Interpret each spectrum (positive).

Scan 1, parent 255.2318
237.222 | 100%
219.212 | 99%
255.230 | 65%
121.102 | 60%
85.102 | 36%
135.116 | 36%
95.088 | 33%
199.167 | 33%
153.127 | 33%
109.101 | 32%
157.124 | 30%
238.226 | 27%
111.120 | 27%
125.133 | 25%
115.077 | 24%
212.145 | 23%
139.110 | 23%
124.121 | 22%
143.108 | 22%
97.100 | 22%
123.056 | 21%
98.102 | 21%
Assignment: Neutral losses: H2O to 237.222, 2 H2O to 219.212. Small ions: 125.133 C9H17+, 97.100 C7H13+, 85.102 C6H13+. Formula candidates: C16H31O2+ (score 0.91, explains 56%). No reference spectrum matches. It comes off at 7.5 min.

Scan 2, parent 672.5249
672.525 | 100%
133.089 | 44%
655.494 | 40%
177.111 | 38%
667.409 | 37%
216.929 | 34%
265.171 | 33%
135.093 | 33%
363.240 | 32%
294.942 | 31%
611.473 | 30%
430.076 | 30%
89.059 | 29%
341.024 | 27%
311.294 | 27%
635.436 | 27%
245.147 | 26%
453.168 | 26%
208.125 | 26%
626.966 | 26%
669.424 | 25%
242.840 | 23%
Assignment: Neutral losses: NH3 to 655.494. Tentative composition C34H74NO11+. This scan alone may not settle the call. It comes off at 7.5 min.

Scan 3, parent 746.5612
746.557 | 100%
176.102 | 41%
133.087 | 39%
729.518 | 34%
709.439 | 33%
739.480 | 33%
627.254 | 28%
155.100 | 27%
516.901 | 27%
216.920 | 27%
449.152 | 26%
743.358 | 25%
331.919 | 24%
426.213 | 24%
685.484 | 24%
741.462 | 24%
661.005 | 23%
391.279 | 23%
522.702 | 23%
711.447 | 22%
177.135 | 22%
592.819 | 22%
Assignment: The ion is C37H80NO13+. This scan alone may not settle the call. Some main peaks are unassigned, so the spectrum may be mixed. It comes off at 7.1 min.

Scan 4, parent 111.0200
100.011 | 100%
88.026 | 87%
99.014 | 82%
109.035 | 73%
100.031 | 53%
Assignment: Tentative composition C2H8O3P+. This scan alone may not settle the call. Some main peaks are unassigned, so the spectrum may be mixed. It comes off at 7.3 min.

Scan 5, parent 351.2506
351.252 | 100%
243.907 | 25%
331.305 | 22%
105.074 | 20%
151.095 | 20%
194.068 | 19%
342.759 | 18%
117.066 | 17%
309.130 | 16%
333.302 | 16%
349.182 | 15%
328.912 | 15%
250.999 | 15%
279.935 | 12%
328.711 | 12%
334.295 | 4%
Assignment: The ion is C19H36NaO4+. Another ion of the same compound would help confirm this. Some main peaks are unassigned, so the spectrum may be mixed. It comes off at 7.0 min.

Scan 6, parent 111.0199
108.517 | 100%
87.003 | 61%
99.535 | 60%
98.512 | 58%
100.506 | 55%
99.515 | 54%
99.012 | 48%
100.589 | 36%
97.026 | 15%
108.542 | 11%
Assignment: Tentative composition C2H8O3P+. This scan alone may not settle the call. Some main peaks are unassigned, so the spectrum may be mixed. It comes off at 7.3 min.

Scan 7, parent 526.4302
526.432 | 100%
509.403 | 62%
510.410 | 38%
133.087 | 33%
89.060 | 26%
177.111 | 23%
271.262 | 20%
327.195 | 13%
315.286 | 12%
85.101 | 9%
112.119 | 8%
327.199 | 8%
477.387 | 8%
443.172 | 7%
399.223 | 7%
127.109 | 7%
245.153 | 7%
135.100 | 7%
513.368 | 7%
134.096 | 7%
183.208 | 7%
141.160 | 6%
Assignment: Neutral losses: NH3 to 509.403. Ion C27H60NO8+, likely [M+NH4]+ of C27H56O8; structure open. This scan alone may not settle the call. Estimated probability 0.85. It comes off at 7.2 min.
Ranked candidates for C27H56O8 [M+NH4]+: CCCCCCCCCCCCCOCCOCCOCCOCCOCCOCCOCCO 0.18; CC(C)CCCCCCCCCCOCCOCCOCCOCCOCCOCCOCCO 0.13; none of these 0.69

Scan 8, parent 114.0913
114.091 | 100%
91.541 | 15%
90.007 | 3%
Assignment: Tentative composition C6H12NO+. This scan alone may not settle the call. It comes off at 7.1 min.

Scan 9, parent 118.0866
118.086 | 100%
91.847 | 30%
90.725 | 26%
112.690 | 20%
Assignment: The ion is C5H12NO2+. This scan alone may not settle the call. It comes off at 7.3 min.

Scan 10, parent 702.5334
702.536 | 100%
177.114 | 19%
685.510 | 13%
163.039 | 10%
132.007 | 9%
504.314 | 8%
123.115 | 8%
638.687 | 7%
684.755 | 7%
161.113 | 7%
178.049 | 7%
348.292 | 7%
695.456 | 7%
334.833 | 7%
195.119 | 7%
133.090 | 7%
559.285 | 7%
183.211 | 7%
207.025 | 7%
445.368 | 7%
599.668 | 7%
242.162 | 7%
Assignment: Neutral losses: NH3 to 685.510. Tentative composition C35H76NO12+. This scan alone may not settle the call. It comes off at 7.2 min.

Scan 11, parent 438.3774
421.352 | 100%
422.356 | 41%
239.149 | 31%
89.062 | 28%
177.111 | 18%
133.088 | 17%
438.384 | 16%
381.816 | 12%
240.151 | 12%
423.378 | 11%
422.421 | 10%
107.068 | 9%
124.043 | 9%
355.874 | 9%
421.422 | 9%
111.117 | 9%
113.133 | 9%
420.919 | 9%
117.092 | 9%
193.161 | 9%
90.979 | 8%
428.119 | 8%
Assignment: Neutral losses: NH3 to 421.352. Tentative composition C23H52NO6+. Another ion of the same compound would help confirm this. Estimated probability 0.80. It comes off at 7.3 min.

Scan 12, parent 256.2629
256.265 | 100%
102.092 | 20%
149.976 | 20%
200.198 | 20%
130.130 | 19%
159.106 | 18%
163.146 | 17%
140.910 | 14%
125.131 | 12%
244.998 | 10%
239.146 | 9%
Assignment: Tentative composition C16H34NO+. This scan alone may not settle the call. It comes off at 7.3 min.

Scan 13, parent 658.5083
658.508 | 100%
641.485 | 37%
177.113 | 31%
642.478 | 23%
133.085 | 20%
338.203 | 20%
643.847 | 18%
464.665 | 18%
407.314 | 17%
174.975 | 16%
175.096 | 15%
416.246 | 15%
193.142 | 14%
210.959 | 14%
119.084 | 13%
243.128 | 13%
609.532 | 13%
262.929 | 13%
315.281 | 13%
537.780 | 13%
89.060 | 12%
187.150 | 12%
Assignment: Neutral losses: NH3 to 641.485. Tentative composition C33H72NO11+. This scan alone may not settle the call. It comes off at 7.2 min.

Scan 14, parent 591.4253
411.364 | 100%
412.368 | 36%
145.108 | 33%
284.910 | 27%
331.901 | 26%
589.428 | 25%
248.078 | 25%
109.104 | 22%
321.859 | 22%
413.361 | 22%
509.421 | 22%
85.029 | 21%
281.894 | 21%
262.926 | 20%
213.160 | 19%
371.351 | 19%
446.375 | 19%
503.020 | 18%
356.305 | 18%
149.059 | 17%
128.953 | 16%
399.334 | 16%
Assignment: Neutral losses: C6H12O6 to 411.364. Tentative composition C35H59O7+. It comes off at 7.5 min.

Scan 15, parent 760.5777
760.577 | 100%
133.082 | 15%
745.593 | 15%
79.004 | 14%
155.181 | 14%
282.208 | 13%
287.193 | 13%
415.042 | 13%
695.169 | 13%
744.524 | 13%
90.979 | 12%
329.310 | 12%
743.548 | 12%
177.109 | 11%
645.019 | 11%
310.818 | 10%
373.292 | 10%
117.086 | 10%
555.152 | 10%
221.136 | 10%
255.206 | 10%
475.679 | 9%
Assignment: Neutral losses: NH3 to 743.548. Tentative composition C38H82NO13+. This scan alone may not settle the call. It comes off at 7.5 min.

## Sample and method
Organism: Homo sapiens
Acquired on: maXis
Study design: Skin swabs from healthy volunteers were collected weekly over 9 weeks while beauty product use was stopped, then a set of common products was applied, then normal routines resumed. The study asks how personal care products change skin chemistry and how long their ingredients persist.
Run details: treatment: personal products before study; material: skin swab, Armpit; time: week 0.5; method: C18 positive ESI, maXis Q-TOF; clinical group: healthy
Data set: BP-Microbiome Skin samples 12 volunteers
